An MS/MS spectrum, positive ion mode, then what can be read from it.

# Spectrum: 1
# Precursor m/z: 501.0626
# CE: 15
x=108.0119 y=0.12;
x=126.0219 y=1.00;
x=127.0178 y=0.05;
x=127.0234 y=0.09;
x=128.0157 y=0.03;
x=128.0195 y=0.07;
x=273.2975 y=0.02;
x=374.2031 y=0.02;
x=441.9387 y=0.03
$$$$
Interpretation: Formula candidates: C19H21N2O10S2+ (score 0.14, explains 73%). It comes off at 8.3 min.

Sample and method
Acquired on: Waters SYNAPT G2-S
